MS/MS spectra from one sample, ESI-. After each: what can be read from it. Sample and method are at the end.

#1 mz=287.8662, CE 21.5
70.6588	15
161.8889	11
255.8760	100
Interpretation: Reads as inorganic or metal-containing ion. A better scan would help confirm this. It comes off at 1656 s.

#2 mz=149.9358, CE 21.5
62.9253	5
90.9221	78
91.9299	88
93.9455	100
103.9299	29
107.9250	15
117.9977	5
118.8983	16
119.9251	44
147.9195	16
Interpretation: Reads as inorganic or metal-containing ion. It comes off at 1658 s.

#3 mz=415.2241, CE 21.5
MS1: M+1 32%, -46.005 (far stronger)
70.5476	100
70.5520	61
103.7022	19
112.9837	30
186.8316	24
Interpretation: Ion formula probably C23H31N2O5-. This ion alone may not settle the call. Some main peaks are unassigned, so the spectrum may be mixed. It comes off at 1658 s.

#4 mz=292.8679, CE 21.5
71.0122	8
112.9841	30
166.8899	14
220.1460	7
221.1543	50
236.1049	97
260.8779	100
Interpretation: Reads as inorganic or metal-containing ion. A better scan would help confirm this. The spectrum may be mixed. It comes off at 1658 s.

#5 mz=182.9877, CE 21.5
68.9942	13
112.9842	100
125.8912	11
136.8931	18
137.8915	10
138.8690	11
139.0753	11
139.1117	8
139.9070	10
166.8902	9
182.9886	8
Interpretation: Reads as inorganic or metal-containing ion. The spectrum may be mixed. It comes off at 1658 s.

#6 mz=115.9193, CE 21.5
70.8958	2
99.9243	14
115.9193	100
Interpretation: Reads as inorganic or metal-containing ion. A better scan would help confirm this. It comes off at 1659 s.

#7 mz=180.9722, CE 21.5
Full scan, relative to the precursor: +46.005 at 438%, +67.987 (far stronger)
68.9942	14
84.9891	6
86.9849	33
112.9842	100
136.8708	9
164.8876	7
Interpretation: Reads as inorganic or metal-containing ion. It comes off at 1659 s.

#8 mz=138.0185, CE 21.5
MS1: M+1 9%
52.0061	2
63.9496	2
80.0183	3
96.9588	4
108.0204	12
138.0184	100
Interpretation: Reads as inorganic or metal-containing ion. A better scan would help confirm this. It comes off at 1659 s.

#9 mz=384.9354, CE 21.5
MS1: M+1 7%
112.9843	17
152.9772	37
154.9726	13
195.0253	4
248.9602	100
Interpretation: Reads as inorganic or metal-containing ion. It comes off at 1660 s.

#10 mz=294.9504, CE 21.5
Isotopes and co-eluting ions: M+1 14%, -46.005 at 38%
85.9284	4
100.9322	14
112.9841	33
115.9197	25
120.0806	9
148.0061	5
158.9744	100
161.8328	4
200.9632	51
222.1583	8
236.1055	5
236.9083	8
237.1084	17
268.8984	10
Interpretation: Reads as inorganic or metal-containing ion. It comes off at 1660 s.

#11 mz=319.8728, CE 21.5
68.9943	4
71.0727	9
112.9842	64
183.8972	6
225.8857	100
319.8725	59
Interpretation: Reads as inorganic or metal-containing ion. It comes off at 1660 s.

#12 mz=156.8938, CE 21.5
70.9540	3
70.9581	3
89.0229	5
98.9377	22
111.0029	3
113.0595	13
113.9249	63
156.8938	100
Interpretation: Reads as inorganic or metal-containing ion. The spectrum may be mixed. It comes off at 1660 s.

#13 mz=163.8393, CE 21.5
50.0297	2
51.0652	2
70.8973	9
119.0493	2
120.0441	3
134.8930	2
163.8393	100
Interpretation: Reads as inorganic or metal-containing ion. A better scan would help confirm this. It comes off at 1660 s.

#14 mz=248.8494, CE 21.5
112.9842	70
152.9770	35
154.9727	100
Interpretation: Reads as inorganic or metal-containing ion. The spectrum may be mixed. It comes off at 1660 s.

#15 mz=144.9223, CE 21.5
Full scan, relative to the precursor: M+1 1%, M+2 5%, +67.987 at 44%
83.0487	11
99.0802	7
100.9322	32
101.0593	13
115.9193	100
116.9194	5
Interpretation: Reads as inorganic or metal-containing ion. It comes off at 1661 s.

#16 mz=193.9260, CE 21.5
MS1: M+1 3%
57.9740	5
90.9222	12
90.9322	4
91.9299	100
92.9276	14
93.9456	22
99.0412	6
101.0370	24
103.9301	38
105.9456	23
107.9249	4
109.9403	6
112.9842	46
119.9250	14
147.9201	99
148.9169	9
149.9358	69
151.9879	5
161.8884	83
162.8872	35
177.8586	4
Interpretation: Reads as inorganic or metal-containing ion. It comes off at 1661 s.

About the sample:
Species: Solanum lycopersicum
Mass spectrometer: Thermo Q Exactive Plus Orbitrap
Method: C30 reversed phase, negative mode
Extract: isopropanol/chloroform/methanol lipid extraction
Treatment: control (no waterlogging)
Strain: Moneymaker
Material: roots
Sample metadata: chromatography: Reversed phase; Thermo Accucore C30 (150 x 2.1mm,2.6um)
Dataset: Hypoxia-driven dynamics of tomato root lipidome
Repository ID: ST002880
